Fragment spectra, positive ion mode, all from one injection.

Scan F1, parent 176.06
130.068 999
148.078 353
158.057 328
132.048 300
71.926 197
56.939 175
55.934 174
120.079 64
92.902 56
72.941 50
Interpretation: Likely inorganic or metal-containing ion. A better scan would help confirm this. Estimated probability 0.78. Elutes at 311 s.

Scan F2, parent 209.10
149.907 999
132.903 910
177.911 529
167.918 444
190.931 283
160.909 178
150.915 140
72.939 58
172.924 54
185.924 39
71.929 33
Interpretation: Likely inorganic or metal-containing ion. Estimated probability 0.80. Elutes at 310 s.

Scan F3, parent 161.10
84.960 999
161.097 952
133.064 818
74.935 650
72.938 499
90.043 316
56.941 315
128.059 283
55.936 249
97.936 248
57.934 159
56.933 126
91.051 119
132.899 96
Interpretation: Likely inorganic or metal-containing ion. A better scan would help confirm this. Estimated probability 0.78. Elutes at 310 s.

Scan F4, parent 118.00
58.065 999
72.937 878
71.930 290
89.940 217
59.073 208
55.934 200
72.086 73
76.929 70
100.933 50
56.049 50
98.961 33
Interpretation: Likely inorganic or metal-containing ion. Estimated probability 0.80. Elutes at 310 s.

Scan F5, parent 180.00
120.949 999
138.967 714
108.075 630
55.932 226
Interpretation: Likely inorganic or metal-containing ion. A better scan would help confirm this. Estimated probability 0.78. Elutes at 310 s.

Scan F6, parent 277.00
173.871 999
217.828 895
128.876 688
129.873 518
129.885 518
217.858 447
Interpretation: Likely inorganic or metal-containing ion. A better scan would help confirm this. Estimated probability 0.78. The spectrum may be mixed. Elutes at 310 s.

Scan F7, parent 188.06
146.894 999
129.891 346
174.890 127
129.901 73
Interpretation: Likely inorganic or metal-containing ion. A better scan would help confirm this. Estimated probability 0.78. Elutes at 311 s.

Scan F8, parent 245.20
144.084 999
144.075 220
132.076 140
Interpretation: Likely inorganic or metal-containing ion. A better scan would help confirm this. Estimated probability 0.78. Elutes at 310 s.

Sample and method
Acquired on: ABI Sciex 5600 TripleTOF
Sample metadata: run type: standard; material: Blood (serum); chromatography: Reversed phase; ACQUITY UPLC BEH C18 (100 x 2.1mm,1.7um)
Study: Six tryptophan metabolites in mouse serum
